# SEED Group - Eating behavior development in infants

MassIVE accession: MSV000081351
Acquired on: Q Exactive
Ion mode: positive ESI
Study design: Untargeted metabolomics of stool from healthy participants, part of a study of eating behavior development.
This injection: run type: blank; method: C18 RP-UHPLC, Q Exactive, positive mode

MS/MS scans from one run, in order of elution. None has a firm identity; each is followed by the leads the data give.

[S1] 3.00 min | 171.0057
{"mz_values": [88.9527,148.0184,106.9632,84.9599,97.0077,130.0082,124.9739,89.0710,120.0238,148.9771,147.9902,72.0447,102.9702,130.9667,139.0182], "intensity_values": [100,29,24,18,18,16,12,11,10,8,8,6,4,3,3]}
Tentative composition C8H4NaO3+. This ion alone may not settle the call. Much of the strong signal is not assigned to this ion.

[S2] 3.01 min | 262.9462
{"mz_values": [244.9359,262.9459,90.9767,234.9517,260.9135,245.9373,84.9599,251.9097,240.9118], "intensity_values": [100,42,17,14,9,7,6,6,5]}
Reads as inorganic or metal-containing ion.

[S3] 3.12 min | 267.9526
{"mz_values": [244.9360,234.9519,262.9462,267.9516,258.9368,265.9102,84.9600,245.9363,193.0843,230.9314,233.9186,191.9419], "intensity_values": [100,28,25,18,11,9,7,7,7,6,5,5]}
Reads as inorganic or metal-containing ion.

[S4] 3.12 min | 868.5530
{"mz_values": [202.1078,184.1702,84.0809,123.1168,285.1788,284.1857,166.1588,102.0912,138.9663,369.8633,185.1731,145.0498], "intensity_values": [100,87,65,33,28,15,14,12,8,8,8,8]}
Low-mass fragments fit 166.1588 C11H20N+, 123.1168 C9H15+, 84.0809 C5H10N+.

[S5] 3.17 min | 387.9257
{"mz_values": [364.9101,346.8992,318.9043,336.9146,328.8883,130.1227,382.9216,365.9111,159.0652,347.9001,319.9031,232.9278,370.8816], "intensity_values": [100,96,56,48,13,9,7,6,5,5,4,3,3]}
Reads as inorganic or metal-containing ion.

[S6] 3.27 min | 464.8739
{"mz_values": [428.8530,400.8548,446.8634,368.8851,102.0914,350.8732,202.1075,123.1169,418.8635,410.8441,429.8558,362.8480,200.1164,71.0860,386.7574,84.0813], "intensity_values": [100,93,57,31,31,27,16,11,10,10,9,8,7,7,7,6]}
Reads as inorganic or metal-containing ion.

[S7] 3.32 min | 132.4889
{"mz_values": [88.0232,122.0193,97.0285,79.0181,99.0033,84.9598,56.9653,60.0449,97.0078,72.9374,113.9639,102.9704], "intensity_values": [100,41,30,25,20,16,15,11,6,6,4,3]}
No annotation.

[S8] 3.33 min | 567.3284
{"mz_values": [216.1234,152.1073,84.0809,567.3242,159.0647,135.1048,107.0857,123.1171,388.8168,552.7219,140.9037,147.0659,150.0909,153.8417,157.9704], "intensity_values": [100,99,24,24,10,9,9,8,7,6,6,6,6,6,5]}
Low-mass fragments fit 152.1073 C9H14NO+, 123.1171 C9H15+, 107.0857 C8H11+, 84.0809 C5H10N+. Ranked ion formulas (unconfirmed): C29H47N2O9+ 0.10.

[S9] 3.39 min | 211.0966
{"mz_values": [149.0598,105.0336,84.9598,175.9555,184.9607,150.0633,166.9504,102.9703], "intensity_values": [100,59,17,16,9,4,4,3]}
Ion C11H15O4+, likely [M+H]+ of C11H14O4; structure open. A better scan would help confirm this.
Peaks:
  m/z 149.0598 C9H9O2+ (C2H6O2 lost)
  m/z 105.0336 C7H5O+
Structure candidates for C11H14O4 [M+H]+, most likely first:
  12% 2-(2-Hydroxyethoxy)ethyl benzoate, O=C(OCCOCCO)c1ccccc1
  88% not listed

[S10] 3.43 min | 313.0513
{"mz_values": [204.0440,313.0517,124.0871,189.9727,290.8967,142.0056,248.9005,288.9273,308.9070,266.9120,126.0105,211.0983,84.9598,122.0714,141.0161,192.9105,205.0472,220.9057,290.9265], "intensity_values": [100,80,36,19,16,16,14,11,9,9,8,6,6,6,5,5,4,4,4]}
Tentative composition C12H14ClN4O2S+.
Peaks:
  m/z 313.0517 precursor
  m/z 211.0983 C12H11N4+
  m/z 204.0440 C11H9ClN2+•
  m/z 189.9727 C6H5ClNO2S+
  m/z 142.0056 C6H5ClNO+
  m/z 126.0105 C6H5ClN+
  m/z 124.0871 C6H10N3+
  m/z 122.0714 C6H8N3+
Structure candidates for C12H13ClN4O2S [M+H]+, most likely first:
  30% Cc1cc(C)nc(NS(=O)(=O)c2ccc(N)c(Cl)c2)n1
  12% Cc1cc(C)nc(NS(=O)(=O)c2ccc(N)cc2Cl)n1
  4% Cc1cc(C)nc(NS(=O)(=O)c2ccc(NCl)cc2)n1
  54% not listed

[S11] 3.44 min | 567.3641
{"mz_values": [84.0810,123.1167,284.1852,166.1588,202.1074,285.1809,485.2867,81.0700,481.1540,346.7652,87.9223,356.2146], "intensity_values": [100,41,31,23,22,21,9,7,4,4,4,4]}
Low-mass fragments fit 166.1588 C11H20N+, 123.1167 C9H15+, 84.0810 C5H10N+, 81.0700 C6H9+. Ranked ion formulas (unconfirmed): C30H51N2O8+ 0.42.

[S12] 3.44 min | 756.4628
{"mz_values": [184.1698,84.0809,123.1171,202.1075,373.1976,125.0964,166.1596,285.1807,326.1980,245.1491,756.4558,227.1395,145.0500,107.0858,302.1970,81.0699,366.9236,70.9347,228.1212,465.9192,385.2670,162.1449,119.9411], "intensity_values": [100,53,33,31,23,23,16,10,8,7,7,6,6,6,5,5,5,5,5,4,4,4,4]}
Low-mass fragments fit 166.1596 C11H20N+, 125.0964 C8H13O+, 123.1171 C9H15+, 107.0858 C8H11+, 84.0809 C5H10N+, 81.0699 C6H9+. Ranked ion formulas (unconfirmed): C38H66N3O12+ 0.14.

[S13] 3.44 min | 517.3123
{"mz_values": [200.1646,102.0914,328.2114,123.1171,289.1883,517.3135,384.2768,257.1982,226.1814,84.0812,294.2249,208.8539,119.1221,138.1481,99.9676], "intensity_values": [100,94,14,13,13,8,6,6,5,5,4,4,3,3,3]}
Low-mass fragments fit 123.1171 C9H15+, 102.0914 C5H12NO+. Ranked ion formulas (unconfirmed): C25H45N2O9+ 0.15.

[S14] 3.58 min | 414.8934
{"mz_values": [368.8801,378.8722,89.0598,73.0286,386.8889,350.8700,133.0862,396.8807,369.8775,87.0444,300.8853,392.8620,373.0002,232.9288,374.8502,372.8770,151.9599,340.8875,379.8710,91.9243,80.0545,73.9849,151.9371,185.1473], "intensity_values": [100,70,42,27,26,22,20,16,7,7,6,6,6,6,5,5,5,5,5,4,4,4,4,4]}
Reads as inorganic or metal-containing ion.

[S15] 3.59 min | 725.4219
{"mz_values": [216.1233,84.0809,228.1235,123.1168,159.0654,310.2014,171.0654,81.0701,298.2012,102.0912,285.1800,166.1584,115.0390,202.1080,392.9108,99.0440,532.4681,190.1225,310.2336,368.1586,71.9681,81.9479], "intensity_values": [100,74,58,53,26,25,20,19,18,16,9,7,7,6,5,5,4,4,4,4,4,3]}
Low-mass fragments fit 166.1584 C11H20N+, 123.1168 C9H15+, 115.0390 C5H7O3+, 84.0809 C5H10N+, 81.0701 C6H9+. Ranked ion formulas (unconfirmed): C37H61N2O12+ 0.16.

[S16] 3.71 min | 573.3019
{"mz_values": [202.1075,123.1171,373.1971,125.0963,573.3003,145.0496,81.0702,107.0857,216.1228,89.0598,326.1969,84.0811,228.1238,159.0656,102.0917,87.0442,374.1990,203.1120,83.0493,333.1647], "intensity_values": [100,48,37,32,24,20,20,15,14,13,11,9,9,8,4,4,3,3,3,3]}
Low-mass fragments fit 125.0963 C8H13O+, 123.1171 C9H15+, 107.0857 C8H11+, 89.0598 C4H9O2+, 84.0811 C5H10N+, 81.0702 C6H9+. Ranked ion formulas (unconfirmed): C27H45N2O11+ 0.29.
